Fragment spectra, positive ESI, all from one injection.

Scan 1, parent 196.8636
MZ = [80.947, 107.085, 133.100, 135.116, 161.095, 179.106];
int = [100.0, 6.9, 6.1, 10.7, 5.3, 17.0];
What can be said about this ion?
No annotation. Eluted at 0.7 min.

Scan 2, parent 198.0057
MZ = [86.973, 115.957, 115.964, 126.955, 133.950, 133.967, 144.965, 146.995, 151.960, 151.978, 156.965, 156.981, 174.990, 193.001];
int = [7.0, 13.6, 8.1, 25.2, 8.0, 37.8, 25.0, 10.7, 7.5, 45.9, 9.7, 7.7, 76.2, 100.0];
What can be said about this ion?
Likely inorganic or metal-containing ion. Eluted at 1.0 min.

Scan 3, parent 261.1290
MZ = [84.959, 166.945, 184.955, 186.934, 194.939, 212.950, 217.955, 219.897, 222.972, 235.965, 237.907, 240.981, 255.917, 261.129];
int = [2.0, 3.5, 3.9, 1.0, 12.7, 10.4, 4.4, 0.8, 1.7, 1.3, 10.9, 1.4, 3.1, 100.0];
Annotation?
Composition C10H22NaO6+; not identified further. This ion alone may not settle the call. Eluted at 2.1 min.

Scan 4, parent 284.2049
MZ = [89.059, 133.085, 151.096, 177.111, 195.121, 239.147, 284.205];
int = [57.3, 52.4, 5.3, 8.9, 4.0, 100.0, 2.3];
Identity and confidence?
Tentatively 3,6,9,12,15-Pentaoxaheptadecan-1-ol, CCOCCOCCOCCOCCOCCO (C12H26O6, [M+NH4]+). Likely class: Organooxygen compounds. Eluted at 2.3 min.
Fragment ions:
284.205 C12H30NO6+ precursor
239.147 C10H23O6+ (C2H7N lost)
195.121 C8H19O5+ (C4H11NO lost)
151.096 C6H15O4+
133.085 C6H13O3+
89.059 C4H9O2+
Chance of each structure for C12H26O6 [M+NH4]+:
3,6,9,12,15-Pentaoxaheptadecan-1-ol, CCOCCOCCOCCOCCOCCO, p=0.55
other, p=0.45

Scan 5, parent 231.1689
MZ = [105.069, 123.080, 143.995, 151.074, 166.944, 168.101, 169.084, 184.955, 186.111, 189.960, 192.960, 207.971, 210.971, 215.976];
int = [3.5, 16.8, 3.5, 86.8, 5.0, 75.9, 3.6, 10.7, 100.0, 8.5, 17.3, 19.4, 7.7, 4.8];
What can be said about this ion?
Best ion formula, uncertain: C11H23N2O3+. This ion alone may not settle the call. Eluted at 2.5 min.
Fragment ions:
186.111 C9H16NO3+ (C2H7N lost)
168.101 C9H14NO2+ (C2H9NO lost)
123.080 C8H11O+

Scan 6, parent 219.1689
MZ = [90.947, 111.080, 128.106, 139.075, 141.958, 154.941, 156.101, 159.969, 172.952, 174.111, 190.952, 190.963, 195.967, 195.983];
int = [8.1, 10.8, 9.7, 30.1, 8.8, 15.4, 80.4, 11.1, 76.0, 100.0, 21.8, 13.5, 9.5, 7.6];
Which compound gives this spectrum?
Best ion formula, uncertain: C10H23N2O3+. This ion alone may not settle the call. Eluted at 2.9 min.
Fragment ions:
174.111 C8H16NO3+ (C2H7N lost)
156.101 C8H14NO2+ (C2H9NO lost)
128.106 C7H14NO+ (C3H9NO2 lost)
111.080 C7H11O+

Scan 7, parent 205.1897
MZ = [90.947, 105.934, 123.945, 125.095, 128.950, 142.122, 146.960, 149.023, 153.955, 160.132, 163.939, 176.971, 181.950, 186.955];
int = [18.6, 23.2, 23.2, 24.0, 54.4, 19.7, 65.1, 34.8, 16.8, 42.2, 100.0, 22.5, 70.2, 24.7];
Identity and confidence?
Best ion formula, uncertain: C10H25N2O2+. The call may need more than this one scan. Some main peaks are unassigned, so the spectrum may be mixed. Eluted at 3.0 min.

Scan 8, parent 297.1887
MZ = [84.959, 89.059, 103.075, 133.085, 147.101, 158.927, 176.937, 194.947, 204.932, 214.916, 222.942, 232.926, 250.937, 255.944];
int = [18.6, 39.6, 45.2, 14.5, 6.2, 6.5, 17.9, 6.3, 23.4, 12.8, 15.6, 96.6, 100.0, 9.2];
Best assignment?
Ion C13H29O7+, likely [M+H]+ of C13H28O7; structure open. Some main peaks are unassigned, so the spectrum may be mixed. Eluted at 3.5 min.

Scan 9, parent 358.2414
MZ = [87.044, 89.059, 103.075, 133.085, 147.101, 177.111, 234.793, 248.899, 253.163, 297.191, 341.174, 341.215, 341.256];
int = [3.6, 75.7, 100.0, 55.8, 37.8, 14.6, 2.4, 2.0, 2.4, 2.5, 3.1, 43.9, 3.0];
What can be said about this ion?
Likely COCCOCCOCCOCCOCCOCCOCCO (C15H32O8, [M+NH4]+). Likely class: Organooxygen compounds. Eluted at 3.7 min.
Fragment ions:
341.215 C15H33O8+ (NH3 lost)
177.111 C8H17O4+
147.101 C7H15O3+
133.085 C6H13O3+
103.075 C5H11O2+
89.059 C4H9O2+
Chance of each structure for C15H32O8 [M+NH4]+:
COCCOCCOCCOCCOCCOCCOCCO, p=0.76
other, p=0.24

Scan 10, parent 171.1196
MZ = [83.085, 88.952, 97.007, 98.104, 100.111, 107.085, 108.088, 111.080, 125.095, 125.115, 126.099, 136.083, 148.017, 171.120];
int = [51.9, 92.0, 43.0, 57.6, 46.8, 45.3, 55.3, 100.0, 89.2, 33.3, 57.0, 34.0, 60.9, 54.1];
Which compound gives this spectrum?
Composition C9H16NO2+; not identified further. The selected precursor is its M+1 isotope peak. Eluted at 3.9 min.

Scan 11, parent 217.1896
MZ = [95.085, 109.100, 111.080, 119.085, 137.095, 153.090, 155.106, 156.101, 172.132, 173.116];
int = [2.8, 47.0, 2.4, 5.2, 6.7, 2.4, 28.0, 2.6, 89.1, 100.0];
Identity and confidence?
Precursor loses C2H7N to 172.132. Eluted at 3.9 min.

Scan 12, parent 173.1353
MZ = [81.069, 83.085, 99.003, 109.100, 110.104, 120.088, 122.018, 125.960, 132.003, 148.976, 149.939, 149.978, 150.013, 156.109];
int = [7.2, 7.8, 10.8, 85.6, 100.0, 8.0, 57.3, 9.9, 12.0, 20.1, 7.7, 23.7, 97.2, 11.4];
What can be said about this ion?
Composition C9H18NO2+; not identified further. The selected precursor is its M+1 isotope peak. Eluted at 4.0 min.

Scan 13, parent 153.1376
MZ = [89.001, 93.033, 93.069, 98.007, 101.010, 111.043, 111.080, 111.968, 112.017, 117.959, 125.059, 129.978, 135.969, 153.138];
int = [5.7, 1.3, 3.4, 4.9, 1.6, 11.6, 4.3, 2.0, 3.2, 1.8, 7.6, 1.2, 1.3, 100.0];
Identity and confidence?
Best ion formula, uncertain: C9H17N2+. The call may need more than this one scan. Eluted at 4.0 min.

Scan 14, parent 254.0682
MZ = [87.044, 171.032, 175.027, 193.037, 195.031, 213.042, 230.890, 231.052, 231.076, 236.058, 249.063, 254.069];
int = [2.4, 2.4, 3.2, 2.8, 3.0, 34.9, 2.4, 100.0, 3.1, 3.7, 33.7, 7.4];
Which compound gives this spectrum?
Likely metal adduct ion. Eluted at 4.2 min.

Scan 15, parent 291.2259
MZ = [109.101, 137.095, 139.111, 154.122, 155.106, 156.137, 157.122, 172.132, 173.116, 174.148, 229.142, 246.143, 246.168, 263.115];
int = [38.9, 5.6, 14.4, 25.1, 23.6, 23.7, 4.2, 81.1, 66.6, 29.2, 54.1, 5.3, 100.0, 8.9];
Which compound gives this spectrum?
Ion C14H31N2O4+, likely [M+NH4]+ of C14H27NO4; structure open. Eluted at 4.4 min.
Fragment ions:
246.168 C12H24NO4+ (C2H7N lost)
174.148 C9H20NO2+
173.116 C9H17O3+
172.132 C9H18NO2+
157.122 C9H17O2+
156.137 C9H18NO+
155.106 C9H15O2+
154.122 C9H16NO+
139.111 C9H15O+
137.095 C9H13O+
109.101 C8H13+

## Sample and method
Mass spectrometer: Q Exactive
This injection: run type: blank
Title: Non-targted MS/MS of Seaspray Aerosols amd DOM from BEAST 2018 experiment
Tags: DOM, Seaspray, Aerosol
